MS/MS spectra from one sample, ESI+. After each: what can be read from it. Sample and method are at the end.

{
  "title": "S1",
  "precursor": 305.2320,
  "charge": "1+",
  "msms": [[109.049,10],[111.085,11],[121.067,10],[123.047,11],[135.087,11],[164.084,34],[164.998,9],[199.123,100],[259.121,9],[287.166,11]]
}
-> Tentative composition C16H33O5+. This ion alone may not settle the call. Much of the strong signal is not assigned to this ion. RT = 810 s

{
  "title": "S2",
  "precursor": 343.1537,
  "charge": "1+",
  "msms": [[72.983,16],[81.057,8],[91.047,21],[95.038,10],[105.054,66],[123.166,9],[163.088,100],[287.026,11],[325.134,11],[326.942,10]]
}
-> No confident match or formula. RT = 812 s

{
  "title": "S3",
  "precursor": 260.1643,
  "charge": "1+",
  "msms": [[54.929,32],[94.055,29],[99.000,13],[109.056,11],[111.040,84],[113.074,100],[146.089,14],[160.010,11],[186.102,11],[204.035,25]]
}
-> Tentative composition C16H22NO2+. Much of the strong signal is not assigned to this ion. RT = 812 s

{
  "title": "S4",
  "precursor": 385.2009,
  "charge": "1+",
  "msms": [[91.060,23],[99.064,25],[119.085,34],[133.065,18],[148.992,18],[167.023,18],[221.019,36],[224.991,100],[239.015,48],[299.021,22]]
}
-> Not annotated. RT = 813 s

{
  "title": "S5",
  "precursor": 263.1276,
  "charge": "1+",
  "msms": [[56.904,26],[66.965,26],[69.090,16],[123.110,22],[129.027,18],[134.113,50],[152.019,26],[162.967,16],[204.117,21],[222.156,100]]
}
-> Tentative composition C15H19O4+. Much of the strong signal is not assigned to this ion. RT = 813 s

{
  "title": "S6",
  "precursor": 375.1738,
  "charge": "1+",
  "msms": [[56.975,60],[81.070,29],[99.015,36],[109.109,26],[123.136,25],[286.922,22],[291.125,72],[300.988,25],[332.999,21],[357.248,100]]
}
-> Not annotated. RT = 815 s

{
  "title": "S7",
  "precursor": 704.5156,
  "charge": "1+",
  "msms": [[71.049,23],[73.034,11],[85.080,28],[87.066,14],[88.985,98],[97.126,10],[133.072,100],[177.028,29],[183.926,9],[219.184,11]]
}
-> Unknown. RT = 816 s

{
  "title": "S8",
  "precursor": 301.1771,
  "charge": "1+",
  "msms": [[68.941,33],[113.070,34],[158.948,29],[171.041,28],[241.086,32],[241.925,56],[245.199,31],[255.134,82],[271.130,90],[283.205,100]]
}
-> Losses from the precursor: C2H6O to 255.134. RT = 816 s

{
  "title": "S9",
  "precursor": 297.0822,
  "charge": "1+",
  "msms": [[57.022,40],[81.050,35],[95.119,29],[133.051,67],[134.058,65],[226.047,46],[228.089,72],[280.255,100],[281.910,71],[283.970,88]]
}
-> Unknown. RT = 816 s

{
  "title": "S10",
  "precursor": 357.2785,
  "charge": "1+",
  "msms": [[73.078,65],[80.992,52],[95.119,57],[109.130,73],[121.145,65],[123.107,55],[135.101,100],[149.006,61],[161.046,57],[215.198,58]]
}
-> No annotation. RT = 817 s

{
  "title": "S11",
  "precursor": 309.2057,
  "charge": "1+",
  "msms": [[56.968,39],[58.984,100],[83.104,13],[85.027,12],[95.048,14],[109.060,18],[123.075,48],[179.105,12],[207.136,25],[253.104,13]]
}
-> Composition C18H29O4+; not identified further. This scan alone may not settle the call. Much of the strong signal is not assigned to this ion. RT = 817 s

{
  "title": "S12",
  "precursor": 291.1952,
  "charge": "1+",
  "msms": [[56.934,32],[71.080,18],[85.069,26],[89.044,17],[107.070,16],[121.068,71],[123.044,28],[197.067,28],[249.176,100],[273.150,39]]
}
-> Unassigned. RT = 817 s

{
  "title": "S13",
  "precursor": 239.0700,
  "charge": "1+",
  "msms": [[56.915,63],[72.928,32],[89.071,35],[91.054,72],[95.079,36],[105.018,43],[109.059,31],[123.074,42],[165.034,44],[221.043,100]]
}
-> No confident match or formula. RT = 817 s

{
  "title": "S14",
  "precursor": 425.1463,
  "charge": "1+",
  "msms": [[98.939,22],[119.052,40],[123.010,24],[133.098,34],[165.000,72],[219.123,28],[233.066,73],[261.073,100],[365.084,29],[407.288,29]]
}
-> Not annotated. RT = 818 s

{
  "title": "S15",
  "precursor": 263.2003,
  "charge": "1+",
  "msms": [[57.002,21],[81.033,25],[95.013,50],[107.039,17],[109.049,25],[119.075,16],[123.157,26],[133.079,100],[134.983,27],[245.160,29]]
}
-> Tentative composition C17H27O2+. Much of the strong signal is not assigned to this ion. RT = 818 s

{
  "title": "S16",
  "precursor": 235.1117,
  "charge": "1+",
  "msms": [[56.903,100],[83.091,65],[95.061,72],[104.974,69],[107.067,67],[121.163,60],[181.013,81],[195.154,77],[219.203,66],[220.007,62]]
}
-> Unassigned. RT = 819 s

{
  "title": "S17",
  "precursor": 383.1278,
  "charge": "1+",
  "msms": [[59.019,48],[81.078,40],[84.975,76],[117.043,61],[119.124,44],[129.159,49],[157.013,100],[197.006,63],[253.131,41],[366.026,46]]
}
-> Unknown. RT = 819 s

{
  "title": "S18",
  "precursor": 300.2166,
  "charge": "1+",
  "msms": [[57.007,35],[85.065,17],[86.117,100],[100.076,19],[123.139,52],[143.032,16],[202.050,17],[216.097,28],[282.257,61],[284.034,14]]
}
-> Unknown. RT = 820 s

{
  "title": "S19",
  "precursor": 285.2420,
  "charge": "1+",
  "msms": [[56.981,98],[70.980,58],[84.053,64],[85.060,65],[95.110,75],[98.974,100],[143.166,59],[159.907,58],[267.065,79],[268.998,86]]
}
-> Unknown. RT = 820 s

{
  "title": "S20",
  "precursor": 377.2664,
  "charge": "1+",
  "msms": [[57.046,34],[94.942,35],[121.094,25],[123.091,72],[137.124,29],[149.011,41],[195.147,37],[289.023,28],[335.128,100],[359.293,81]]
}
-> Unknown. RT = 822 s

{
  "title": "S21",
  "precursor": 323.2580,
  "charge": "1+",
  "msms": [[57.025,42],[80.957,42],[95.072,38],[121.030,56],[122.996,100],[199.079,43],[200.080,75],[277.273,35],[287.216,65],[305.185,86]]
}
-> Not annotated. RT = 824 s

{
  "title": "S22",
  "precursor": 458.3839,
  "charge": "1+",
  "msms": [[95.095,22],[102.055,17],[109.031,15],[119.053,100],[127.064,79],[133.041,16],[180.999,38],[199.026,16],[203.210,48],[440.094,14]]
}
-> Unknown. RT = 825 s

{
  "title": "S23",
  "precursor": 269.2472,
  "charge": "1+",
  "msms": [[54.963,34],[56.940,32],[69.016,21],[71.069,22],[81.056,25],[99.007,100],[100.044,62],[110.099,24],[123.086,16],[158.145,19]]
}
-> Unknown. RT = 825 s

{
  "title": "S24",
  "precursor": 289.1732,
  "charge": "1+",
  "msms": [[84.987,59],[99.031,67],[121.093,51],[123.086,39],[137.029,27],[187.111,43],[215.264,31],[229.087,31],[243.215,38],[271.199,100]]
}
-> Unknown. RT = 826 s

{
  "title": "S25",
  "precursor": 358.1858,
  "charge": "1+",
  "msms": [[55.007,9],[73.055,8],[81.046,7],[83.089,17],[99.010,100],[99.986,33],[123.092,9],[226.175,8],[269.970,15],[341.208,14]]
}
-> Tentative composition C17H28NO7+. Much of the strong signal is not assigned to this ion. RT = 826 s

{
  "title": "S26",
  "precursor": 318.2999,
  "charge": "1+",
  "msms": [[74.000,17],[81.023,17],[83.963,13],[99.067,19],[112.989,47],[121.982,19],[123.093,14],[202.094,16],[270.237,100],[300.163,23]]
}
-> Tentative composition C18H40NO3+. RT = 827 s

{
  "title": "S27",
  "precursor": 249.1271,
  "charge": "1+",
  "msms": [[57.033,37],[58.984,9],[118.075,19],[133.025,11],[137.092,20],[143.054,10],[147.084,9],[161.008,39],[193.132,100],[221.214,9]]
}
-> No annotation. RT = 828 s

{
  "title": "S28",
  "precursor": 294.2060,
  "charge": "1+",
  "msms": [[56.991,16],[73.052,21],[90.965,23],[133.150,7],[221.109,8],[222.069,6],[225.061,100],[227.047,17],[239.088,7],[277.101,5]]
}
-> Composition C17H28NO3+; not identified further. This scan alone may not settle the call. Much of the strong signal is not assigned to this ion. RT = 828 s

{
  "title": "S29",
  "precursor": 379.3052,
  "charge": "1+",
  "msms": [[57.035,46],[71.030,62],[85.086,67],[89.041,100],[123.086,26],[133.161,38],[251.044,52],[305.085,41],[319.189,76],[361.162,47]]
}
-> No annotation. RT = 830 s

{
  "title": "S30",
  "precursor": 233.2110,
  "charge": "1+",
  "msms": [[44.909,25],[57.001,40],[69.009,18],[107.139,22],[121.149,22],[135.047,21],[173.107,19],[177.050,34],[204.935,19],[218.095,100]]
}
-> Unassigned. RT = 831 s

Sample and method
Organism: Homo sapiens
Instrument: Orbitrap Eclipse
Preparation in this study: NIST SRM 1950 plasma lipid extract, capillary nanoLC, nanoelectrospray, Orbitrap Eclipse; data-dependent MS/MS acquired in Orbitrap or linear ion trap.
Sample: method: MS/MS in quadrupole linear ion trap; material: plasma (NIST SRM 1950 reference material)
Project: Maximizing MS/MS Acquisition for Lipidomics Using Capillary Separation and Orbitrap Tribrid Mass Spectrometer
Keywords: lipidomics, nanoLC, tribrid instrument
